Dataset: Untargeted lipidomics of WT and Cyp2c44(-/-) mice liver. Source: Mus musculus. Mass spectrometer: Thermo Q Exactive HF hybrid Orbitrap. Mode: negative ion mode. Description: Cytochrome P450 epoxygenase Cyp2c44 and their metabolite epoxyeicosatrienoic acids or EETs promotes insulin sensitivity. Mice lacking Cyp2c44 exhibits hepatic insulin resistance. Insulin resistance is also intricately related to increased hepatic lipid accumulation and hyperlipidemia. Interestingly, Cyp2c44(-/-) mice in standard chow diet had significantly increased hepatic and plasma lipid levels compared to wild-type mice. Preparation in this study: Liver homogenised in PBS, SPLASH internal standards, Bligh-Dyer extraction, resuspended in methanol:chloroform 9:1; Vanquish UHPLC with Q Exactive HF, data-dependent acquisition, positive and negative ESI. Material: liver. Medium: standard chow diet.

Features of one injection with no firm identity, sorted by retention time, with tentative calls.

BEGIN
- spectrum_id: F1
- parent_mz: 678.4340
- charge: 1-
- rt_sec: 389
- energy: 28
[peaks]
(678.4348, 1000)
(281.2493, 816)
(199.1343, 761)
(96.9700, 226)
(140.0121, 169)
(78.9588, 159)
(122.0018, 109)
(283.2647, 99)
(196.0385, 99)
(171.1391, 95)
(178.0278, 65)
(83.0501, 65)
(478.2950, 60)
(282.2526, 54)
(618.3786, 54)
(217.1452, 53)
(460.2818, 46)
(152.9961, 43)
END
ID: Tentative formulas, best first: C34H65NO10P- 0.67. The first would be C34H66NO10P as [M-H]-. Assuming C34H65NO10P-: fragments: 618.3786 C31H57NO9P-, 478.2950 C23H45NO7P-, 283.2647 C18H35O2-, 281.2493 C18H33O2-, 217.1452 C11H21O4-, 199.1343 C11H19O3-, 196.0385 C5H11NO5P-, 178.0278 C5H9NO4P-, 171.1391 C10H19O2-, 152.9961 C3H6O5P-, 140.0121 C2H7NO4P-, 122.0018 C2H5NO3P-, 96.9700 H2O4P-, 83.0501 C5H7O-, 78.9588 O3P-. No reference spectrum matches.

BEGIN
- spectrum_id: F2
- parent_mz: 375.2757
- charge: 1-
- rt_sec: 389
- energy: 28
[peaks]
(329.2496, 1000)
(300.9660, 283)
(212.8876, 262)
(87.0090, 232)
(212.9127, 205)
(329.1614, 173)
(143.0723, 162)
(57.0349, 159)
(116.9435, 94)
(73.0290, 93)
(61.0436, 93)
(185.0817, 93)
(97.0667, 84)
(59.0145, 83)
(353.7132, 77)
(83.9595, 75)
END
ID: Ion formula probably C20H39O6-. Much of the strong signal is not assigned to this ion.

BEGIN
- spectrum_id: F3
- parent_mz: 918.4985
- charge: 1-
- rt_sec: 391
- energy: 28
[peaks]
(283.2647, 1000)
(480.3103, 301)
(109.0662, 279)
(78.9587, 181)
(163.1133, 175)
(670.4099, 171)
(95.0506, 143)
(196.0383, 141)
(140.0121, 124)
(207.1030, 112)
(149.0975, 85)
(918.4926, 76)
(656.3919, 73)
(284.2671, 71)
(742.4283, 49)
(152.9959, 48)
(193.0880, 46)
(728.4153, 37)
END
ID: Small ions: 163.1133 C11H15O-, 149.0975 C10H13O-, 109.0662 C7H9O-, 95.0506 C6H7O-. No confident formula. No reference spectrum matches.

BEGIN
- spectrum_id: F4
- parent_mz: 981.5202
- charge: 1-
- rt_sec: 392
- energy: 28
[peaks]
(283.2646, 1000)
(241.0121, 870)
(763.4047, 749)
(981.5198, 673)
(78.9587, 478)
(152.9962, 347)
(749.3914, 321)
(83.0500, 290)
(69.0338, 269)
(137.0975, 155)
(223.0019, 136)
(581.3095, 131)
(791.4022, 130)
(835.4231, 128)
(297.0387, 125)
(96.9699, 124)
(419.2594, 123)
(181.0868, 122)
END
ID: Small ions: 137.0975 C9H13O-. No confident formula. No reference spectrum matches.

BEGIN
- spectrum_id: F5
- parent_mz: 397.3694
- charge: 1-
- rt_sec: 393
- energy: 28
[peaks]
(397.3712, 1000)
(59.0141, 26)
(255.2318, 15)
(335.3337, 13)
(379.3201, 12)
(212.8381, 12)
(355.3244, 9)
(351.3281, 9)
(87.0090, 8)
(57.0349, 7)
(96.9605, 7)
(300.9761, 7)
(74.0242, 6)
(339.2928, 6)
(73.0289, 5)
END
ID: Losses from the precursor: C2H6O to 351.3281. Small ions: 87.0090 C3H3O3-, 74.0242 C2H4NO2-, 73.0289 C3H5O2-, 59.0141 C2H3O2-, 57.0349 C3H5O-. Possible markers: 74.0242 (glycinate). No confident formula. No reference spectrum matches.

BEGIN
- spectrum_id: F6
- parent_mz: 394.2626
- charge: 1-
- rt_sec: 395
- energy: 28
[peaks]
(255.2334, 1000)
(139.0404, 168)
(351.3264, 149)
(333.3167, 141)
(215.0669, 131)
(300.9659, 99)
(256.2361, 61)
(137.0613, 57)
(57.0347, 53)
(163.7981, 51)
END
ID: Small ions: 139.0404 C7H7O3-, 137.0613 C8H9O2-, 57.0347 C3H5O-. Tentative formulas, best first: C19H40NO5S- 0.22. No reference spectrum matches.

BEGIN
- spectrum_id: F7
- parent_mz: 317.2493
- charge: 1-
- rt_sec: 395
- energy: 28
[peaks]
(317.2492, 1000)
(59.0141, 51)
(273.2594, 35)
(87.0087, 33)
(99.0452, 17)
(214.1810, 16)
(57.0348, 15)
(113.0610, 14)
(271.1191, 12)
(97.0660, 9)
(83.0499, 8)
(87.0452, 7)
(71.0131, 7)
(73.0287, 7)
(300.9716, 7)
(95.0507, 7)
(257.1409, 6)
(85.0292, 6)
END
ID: A weak lead: FA 21:4, C21H34O2, [M-H]-. Estimated probability 0.51.
Fragment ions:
m/z 317.2492 precursor
m/z 273.2594 C20H33- loss of CO2
m/z 113.0610 C6H9O2-
m/z 99.0452 C5H7O2-
m/z 97.0660 C6H9O-
m/z 95.0507 C6H7O-
m/z 87.0452 C4H7O2-
m/z 85.0292 C4H5O2-
m/z 83.0499 C5H7O-
m/z 73.0287 C3H5O2-
m/z 71.0131 C3H3O2-
m/z 59.0141 C2H3O2-
m/z 57.0348 C3H5O-

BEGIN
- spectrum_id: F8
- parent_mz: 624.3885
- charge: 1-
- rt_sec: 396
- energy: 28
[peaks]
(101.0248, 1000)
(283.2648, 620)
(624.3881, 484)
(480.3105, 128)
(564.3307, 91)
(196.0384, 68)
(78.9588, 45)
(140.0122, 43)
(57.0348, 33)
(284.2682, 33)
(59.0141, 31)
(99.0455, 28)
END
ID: Ion formula probably C30H59NO10P-. Another ion of the same compound would help confirm this. Estimated probability 0.75.
Fragment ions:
m/z 624.3881 precursor
m/z 564.3307 C27H51NO9P- loss of C3H8O
m/z 480.3105 C23H47NO7P-
m/z 283.2648 C18H35O2-
m/z 196.0384 C5H11NO5P-
m/z 140.0122 C2H7NO4P-
m/z 101.0248 C4H5O3-
m/z 78.9588 O3P-

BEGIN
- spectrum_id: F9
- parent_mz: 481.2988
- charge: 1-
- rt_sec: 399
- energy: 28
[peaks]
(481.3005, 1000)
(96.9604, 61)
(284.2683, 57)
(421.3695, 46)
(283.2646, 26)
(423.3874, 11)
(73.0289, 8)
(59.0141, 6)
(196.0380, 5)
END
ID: Small ions: 73.0289 C3H5O2-, 59.0141 C2H3O2-. No confident formula. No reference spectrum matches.

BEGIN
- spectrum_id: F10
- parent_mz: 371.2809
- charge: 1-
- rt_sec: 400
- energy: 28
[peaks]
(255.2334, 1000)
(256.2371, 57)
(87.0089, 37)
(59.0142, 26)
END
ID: Ion formula probably C21H39O5-.
Fragment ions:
m/z 255.2334 C16H31O2-

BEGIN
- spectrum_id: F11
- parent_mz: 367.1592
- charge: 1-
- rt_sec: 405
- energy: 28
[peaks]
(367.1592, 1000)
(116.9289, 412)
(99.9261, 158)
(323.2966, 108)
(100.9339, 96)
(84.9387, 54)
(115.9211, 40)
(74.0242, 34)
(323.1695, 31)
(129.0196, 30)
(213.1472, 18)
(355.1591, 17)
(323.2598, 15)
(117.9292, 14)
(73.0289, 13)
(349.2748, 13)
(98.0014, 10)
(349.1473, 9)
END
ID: Small ions: 129.0196 C5H5O4-, 74.0242 C2H4NO2-. No confident formula. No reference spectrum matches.

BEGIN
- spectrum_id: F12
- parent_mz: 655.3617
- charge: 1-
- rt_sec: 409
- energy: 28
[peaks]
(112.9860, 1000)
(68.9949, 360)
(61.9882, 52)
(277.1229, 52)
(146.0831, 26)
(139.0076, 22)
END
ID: Ion formula probably C31H56N2NaO9S-. Another ion of the same compound would help confirm this. Estimated probability 0.64.
Fragment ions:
m/z 112.9860 C2H2NaO4-
m/z 68.9949 CH2NaO2-

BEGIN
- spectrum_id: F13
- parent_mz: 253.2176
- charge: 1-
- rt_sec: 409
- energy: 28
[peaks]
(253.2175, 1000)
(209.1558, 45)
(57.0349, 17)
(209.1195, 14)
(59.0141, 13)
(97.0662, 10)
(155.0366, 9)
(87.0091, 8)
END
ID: C16H29O2-; most likely C16H30O2 as [M-H]-. No structure assigned. Estimated probability 0.98.
Fragment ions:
m/z 253.2175 precursor
m/z 209.1558 C13H21O2- loss of C3H8
m/z 97.0662 C6H9O-
m/z 59.0141 C2H3O2-
m/z 57.0349 C3H5O-

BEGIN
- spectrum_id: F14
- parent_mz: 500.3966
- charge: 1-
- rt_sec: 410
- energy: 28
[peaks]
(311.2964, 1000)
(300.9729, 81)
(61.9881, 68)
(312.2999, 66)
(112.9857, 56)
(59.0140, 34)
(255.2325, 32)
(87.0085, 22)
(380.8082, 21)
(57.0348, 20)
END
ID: A weak lead: CAR 20:0, C27H53NO4, [M+HCOO]-. Estimated probability 0.65.
Fragment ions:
m/z 311.2964 C20H39O2-

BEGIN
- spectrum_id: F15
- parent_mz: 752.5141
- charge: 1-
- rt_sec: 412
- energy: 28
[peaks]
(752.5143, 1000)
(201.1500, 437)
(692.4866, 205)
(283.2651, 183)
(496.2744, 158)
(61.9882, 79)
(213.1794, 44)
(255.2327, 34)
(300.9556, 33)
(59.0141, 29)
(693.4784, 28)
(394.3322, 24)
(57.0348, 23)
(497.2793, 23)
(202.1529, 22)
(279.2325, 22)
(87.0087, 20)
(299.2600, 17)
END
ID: Small ions: 59.0141 C2H3O2-, 57.0348 C3H5O-. No confident formula. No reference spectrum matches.

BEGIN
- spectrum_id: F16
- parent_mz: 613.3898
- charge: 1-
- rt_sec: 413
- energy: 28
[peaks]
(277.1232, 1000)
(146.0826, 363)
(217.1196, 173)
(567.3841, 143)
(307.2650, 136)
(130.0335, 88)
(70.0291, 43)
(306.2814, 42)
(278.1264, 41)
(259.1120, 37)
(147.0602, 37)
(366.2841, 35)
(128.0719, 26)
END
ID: Losses from the precursor: CH2O2 to 567.3841. Tentative formulas, best first: C32H57N2O7S- 0.87. Assuming C32H57N2O7S-: assigned ions: 567.3841 C31H55N2O5S-, 307.2650 C20H35O2-, 306.2814 C20H36NO-, 217.1196 C9H17N2O4-, 146.0826 C6H12NO3-, 130.0335 C5H8NOS-, 70.0291 C3H4NO-. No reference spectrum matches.

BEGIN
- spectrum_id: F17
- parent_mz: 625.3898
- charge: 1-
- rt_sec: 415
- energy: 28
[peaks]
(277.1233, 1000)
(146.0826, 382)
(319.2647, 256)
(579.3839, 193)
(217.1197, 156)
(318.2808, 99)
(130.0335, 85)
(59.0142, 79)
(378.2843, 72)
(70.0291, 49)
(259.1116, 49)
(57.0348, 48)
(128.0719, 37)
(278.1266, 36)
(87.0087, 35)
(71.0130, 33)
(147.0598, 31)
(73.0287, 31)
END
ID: Losses from the precursor: CH2O2 to 579.3839. Small ions: 146.0826 C6H12NO3-, 59.0142 C2H3O2-. No confident formula. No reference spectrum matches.

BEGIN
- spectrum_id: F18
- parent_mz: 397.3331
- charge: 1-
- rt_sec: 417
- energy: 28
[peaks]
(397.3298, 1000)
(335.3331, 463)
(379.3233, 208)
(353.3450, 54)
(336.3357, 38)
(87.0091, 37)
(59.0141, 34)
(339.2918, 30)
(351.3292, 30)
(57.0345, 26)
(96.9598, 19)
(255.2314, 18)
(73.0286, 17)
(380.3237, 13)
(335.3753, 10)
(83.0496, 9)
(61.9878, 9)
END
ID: Losses from the precursor: H2O to 379.3233. Tentative formulas, best first: C24H45O4- 0.97. Assuming C24H45O4-: assigned ions: 379.3233 C24H43O3-, 339.2918 C21H39O3-, 335.3331 C23H43O-, 87.0091 C3H3O3-, 59.0141 C2H3O2-, 57.0345 C3H5O-. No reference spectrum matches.

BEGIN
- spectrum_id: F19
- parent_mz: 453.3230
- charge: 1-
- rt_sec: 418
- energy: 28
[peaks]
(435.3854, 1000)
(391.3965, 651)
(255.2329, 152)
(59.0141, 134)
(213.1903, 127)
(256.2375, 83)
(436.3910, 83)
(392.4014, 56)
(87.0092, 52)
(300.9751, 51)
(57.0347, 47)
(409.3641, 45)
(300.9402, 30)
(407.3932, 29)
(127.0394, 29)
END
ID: Small ions: 87.0092 C3H3O3-, 59.0141 C2H3O2-. No confident formula. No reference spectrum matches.

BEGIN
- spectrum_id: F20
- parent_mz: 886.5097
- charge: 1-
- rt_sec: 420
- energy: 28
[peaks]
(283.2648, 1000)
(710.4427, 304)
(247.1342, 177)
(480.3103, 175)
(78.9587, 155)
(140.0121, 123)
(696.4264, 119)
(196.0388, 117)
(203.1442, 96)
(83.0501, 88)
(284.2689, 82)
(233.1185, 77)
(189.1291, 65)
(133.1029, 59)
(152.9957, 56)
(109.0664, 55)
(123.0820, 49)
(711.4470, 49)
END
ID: Ion formula probably C45H77NO14P-. Estimated probability 0.57.
Fragment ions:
m/z 710.4427 C38H65NO9P-
m/z 696.4264 C37H63NO9P-
m/z 480.3103 C23H47NO7P-
m/z 283.2648 C18H35O2-
m/z 247.1342 C15H19O3-
m/z 233.1185 C14H17O3-
m/z 203.1442 C14H19O-
m/z 196.0388 C5H11NO5P-
m/z 189.1291 C13H17O-
m/z 152.9957 C3H6O5P-
m/z 140.0121 C2H7NO4P-
m/z 133.1029 C10H13-
m/z 123.0820 C8H11O-
m/z 109.0664 C7H9O-
m/z 83.0501 C5H7O-
m/z 78.9587 O3P-

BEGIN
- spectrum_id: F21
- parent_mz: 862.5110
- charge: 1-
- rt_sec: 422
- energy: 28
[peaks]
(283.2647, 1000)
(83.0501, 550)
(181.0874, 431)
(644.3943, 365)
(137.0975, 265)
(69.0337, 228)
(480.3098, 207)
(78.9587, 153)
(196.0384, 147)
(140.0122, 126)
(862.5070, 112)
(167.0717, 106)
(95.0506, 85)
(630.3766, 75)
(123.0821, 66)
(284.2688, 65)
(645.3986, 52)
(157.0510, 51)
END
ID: Ion formula probably C43H77NO14P-. Another ion of the same compound would help confirm this. Estimated probability 0.68.
Fragment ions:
m/z 862.5070 precursor
m/z 644.3943 C33H59NO9P-
m/z 630.3766 C32H57NO9P-
m/z 480.3098 C23H47NO7P-
m/z 283.2647 C18H35O2-
m/z 196.0384 C5H11NO5P-
m/z 181.0874 C10H13O3-
m/z 167.0717 C9H11O3-
m/z 157.0510 C7H9O4-
m/z 140.0122 C2H7NO4P-
m/z 137.0975 C9H13O-
m/z 123.0821 C8H11O-
m/z 95.0506 C6H7O-
m/z 83.0501 C5H7O-
m/z 78.9587 O3P-
m/z 69.0337 C4H5O-

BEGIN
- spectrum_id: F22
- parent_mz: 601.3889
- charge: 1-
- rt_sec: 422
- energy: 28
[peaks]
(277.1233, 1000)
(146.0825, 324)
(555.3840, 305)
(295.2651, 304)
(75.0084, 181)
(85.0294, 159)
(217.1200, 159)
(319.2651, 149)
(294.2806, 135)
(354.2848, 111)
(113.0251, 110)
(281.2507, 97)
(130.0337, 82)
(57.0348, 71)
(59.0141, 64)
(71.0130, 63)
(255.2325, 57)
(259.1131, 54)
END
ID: Losses from the precursor: CH2O2 to 555.3840. Small ions: 146.0825 C6H12NO3-, 113.0251 C5H5O3-, 85.0294 C4H5O2-, 75.0084 C2H3O3-, 59.0141 C2H3O2-, 57.0348 C3H5O-. No confident formula. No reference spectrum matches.

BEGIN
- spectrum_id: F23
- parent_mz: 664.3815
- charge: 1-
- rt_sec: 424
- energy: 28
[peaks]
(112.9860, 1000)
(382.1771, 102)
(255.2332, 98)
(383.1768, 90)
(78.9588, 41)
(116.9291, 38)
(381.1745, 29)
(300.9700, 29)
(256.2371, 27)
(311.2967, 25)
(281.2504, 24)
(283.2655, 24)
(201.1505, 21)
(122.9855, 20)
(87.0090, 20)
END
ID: Ion formula probably C30H60NNaO11P-. Another ion of the same compound would help confirm this. Estimated probability 0.79.
Fragment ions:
m/z 255.2332 C16H31O2-
m/z 112.9860 C2H2NaO4-
m/z 78.9588 O3P-

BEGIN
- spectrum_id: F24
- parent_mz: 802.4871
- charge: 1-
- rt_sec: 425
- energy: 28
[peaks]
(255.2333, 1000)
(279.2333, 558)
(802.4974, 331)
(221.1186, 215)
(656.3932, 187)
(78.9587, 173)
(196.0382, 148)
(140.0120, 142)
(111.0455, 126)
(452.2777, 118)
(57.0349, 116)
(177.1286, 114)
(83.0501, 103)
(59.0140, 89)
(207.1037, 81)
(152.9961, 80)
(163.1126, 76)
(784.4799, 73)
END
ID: [M-H]- of C41H74NO12P; a weak lead is CCCCCCCCCCCCCCCC(=O)OCC(COP(=O)(O)OCCN)OC(=O)CCCC=CCC1C2CC(OO2)C1C=CC(CCCCC)OO or something close to it. Estimated probability 0.58.
Chance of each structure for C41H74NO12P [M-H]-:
0.15 CCCCCCCCCCCCCCCC(=O)OCC(COP(=O)(O)OCCN)OC(=O)CCCC=CCC1C2CC(OO2)C1C=CC(CCCCC)OO
0.85 none of these
Fragment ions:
m/z 802.4974 precursor
m/z 784.4799 C41H71NO11P- loss of H2O
m/z 656.3932 C34H59NO9P-
m/z 452.2777 C21H43NO7P-
m/z 279.2333 C18H31O2-
m/z 255.2333 C16H31O2-
m/z 221.1186 C13H17O3-
m/z 207.1037 C12H15O3-
m/z 196.0382 C5H11NO5P-
m/z 177.1286 C12H17O-
m/z 163.1126 C11H15O-
m/z 152.9961 C3H6O5P-
m/z 140.0120 C2H7NO4P-
m/z 111.0455 C6H7O2-
m/z 83.0501 C5H7O-
m/z 78.9587 O3P-
m/z 59.0140 C2H3O2-
m/z 57.0349 C3H5O-

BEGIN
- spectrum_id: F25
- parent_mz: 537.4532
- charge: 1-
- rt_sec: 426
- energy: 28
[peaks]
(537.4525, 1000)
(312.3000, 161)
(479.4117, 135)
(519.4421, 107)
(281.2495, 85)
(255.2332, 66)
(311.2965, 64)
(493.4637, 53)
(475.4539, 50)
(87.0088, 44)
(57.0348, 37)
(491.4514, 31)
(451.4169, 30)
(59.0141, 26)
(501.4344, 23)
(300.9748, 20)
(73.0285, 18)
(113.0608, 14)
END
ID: The ion is C33H61O5-. Estimated probability 0.99.
Fragment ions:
m/z 537.4525 precursor
m/z 519.4421 C33H59O4- loss of H2O
m/z 493.4637 C32H61O3- loss of CO2
m/z 479.4117 C30H55O4- loss of C3H6O
m/z 475.4539 C32H59O2- loss of CH2O3
m/z 451.4169 C29H55O3- loss of C4H6O2
m/z 311.2965 C20H39O2-
m/z 281.2495 C18H33O2-
m/z 255.2332 C16H31O2-
m/z 113.0608 C6H9O2-
m/z 87.0088 C3H3O3-
m/z 59.0141 C2H3O2-
m/z 57.0348 C3H5O-
